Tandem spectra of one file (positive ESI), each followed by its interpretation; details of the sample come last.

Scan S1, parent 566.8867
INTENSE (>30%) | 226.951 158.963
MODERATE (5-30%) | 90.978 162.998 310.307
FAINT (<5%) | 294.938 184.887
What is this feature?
Likely inorganic or metal-containing ion. RT 11.5 min.

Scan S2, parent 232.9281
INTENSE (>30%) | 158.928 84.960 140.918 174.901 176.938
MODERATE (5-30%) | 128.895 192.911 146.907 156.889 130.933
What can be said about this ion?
Likely inorganic or metal-containing ion. RT 12.4 min.

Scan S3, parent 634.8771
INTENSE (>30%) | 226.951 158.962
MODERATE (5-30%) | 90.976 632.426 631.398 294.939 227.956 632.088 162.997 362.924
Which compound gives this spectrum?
Likely inorganic or metal-containing ion. RT 12.2 min.

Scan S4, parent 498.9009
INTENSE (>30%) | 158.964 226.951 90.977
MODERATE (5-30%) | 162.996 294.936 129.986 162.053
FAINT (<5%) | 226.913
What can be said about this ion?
Probably not a sample metabolite as such: salt cluster ion, C7H3O10F6Na6+. RT 11.9 min.

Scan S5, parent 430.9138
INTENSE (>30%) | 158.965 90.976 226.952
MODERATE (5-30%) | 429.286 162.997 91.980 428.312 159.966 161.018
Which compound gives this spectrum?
Probably not a sample metabolite as such: salt cluster ion, C6H6O12Na7+. RT 12.1 min.

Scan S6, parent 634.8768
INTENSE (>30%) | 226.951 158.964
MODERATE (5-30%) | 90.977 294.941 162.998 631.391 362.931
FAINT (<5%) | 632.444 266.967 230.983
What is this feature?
Likely inorganic or metal-containing ion. RT 11.5 min.

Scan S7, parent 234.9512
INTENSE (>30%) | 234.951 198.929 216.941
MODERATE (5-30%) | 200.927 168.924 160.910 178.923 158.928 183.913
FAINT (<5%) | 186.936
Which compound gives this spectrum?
Likely inorganic or metal-containing ion. RT 2.7 min.

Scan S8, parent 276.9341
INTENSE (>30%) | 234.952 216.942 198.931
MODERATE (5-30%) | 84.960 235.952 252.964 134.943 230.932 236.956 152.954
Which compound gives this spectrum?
Likely inorganic or metal-containing ion. RT 2.8 min.

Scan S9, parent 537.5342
INTENSE (>30%) | 282.279 [C18H36NO+]
MODERATE (5-30%) | 299.306 [C18H39N2O+] 283.282 281.296 [C18H37N2+] 300.307 129.990
FAINT (<5%) | 226.949 537.534 [C34H69N2O2+ precursor] 158.963 200.952
Which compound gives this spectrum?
[M+H]+ of C34H68N2O2; a weak lead is N-[2-(hexadecanoylamino)ethyl]hexadecanamide, CCCCCCCCCCCCCCCC(=O)NCCNC(=O)CCCCCCCCCCCCCCC or something close to it. Class: Fatty Acyls. RT 11.8 min.
Chance of each structure for C34H68N2O2 [M+H]+: N-[2-(hexadecanoylamino)ethyl]hexadecanamide, CCCCCCCCCCCCCCCC(=O)NCCNC(=O)CCCCCCCCCCCCCCC (0.68); none of these (0.32)

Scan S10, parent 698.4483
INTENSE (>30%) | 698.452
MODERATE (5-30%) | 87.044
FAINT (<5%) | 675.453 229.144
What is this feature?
Likely siloxane background ion. A better scan would help confirm this. RT 9.7 min.

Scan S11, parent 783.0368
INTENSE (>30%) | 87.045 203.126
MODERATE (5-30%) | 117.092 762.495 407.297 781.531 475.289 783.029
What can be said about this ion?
Unassigned. RT 10.3 min.

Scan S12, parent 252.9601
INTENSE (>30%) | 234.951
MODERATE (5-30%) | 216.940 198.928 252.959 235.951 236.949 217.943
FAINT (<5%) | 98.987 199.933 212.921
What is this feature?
Likely inorganic or metal-containing ion. RT 3.1 min.

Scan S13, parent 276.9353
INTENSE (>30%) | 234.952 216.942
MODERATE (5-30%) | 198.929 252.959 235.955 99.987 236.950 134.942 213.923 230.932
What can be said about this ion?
Likely inorganic or metal-containing ion. RT 3.2 min.

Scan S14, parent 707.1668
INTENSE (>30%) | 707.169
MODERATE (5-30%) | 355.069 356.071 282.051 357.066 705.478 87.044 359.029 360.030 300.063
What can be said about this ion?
Likely siloxane background ion. A better scan would help confirm this. RT 9.8 min.

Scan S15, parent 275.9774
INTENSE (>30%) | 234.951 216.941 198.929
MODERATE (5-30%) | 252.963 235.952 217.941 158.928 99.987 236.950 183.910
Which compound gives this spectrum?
Likely inorganic or metal-containing ion. RT 3.2 min.

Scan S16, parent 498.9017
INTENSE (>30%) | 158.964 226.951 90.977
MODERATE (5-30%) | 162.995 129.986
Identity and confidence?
Probably not a sample metabolite as such: salt cluster ion, C7H3O10F6Na6+. RT 11.3 min.

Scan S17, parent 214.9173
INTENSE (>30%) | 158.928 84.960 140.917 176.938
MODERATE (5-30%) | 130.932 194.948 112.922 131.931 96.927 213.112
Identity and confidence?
Likely inorganic or metal-containing ion. RT 12.3 min.

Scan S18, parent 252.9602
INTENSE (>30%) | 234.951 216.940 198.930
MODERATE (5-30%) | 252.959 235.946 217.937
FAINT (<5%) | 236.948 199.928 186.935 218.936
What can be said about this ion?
Likely inorganic or metal-containing ion. RT 2.5 min.

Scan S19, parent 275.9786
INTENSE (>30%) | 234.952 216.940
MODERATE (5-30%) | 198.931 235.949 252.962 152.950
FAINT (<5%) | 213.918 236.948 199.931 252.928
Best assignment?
Likely inorganic or metal-containing ion. RT 3.7 min.

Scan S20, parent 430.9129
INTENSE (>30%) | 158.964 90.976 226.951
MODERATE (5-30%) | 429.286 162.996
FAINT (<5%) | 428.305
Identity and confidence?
Likely inorganic or metal-containing ion. RT 11.6 min.

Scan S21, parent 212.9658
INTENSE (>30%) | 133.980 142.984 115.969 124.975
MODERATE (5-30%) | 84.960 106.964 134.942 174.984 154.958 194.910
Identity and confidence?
Likely inorganic or metal-containing ion. RT 2.5 min.

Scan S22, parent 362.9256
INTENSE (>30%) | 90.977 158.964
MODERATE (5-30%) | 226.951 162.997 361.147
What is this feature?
Likely inorganic or metal-containing ion. RT 11.9 min.

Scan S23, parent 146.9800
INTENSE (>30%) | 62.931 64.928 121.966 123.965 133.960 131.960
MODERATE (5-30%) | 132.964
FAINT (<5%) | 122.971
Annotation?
Likely inorganic or metal-containing ion. RT 12.2 min.

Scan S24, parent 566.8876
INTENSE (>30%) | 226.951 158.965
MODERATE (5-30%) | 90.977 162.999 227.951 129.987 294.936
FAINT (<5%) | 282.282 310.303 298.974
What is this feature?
Likely inorganic or metal-containing ion. RT 12.0 min.

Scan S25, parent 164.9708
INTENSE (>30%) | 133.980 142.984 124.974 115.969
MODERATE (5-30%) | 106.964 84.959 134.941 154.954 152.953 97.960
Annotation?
Likely inorganic or metal-containing ion. RT 2.6 min.

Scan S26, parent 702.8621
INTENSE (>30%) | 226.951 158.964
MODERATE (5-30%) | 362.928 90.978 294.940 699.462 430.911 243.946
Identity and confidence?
Probably not a sample metabolite as such: salt cluster ion, C7H14O21P2Na9+. A better scan would help confirm this. RT 11.7 min.

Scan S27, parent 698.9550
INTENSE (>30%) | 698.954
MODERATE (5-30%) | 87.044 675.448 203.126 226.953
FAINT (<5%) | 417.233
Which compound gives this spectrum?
Likely siloxane background ion. A better scan would help confirm this. RT 9.8 min.

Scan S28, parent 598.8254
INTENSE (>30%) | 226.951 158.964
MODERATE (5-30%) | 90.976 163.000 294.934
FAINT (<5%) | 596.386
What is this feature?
Likely inorganic or metal-containing ion. RT 11.8 min.

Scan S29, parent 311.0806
INTENSE (>30%) | 156.077 [C6H10N3O2+] 156.011 [C6H6NO2S+] 108.045 [C6H6NO+]
MODERATE (5-30%) | 311.081 [C12H15N4O4S+ precursor] 92.050 [C6H6N+] 245.103 [C12H13N4O2+] 154.062 [C6H8N3O2+] 218.023 [C6H8N3O4S+] 155.069 157.079
What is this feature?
[M+H]+ of C12H14N4O4S, probably Sulfadimethoxine, COc1cc(NS(=O)(=O)c2ccc(N)cc2)nc(OC)n1. Class: Benzene and substituted derivatives. RT 4.5 min.
Chance of each structure for C12H14N4O4S [M+H]+: Sulfadimethoxine, COc1cc(NS(=O)(=O)c2ccc(N)cc2)nc(OC)n1 (0.79); sulphamoprine, COc1cc(OC)nc(NS(=O)(=O)c2ccc(N)cc2)n1 (0.09); Sulfadoxine, COc1ncnc(NS(=O)(=O)c2ccc(N)cc2)c1OC (0.05); none of these (0.07)

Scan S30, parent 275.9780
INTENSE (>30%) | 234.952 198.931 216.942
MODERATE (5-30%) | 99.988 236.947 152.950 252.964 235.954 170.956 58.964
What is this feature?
Likely inorganic or metal-containing ion. RT 4.8 min.

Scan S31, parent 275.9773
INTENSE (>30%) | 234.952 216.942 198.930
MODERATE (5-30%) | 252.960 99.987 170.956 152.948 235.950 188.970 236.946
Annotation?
Likely inorganic or metal-containing ion. RT 4.3 min.

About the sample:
Species: Mus musculus
Mass spectrometer: maXis
Preparation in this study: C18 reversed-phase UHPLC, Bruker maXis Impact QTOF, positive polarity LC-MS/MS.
Study design: Untargeted LC-MS/MS metabolomics of mouse samples from a study of type I and type II natural killer T cells in non-alcoholic steatohepatitis.
Method: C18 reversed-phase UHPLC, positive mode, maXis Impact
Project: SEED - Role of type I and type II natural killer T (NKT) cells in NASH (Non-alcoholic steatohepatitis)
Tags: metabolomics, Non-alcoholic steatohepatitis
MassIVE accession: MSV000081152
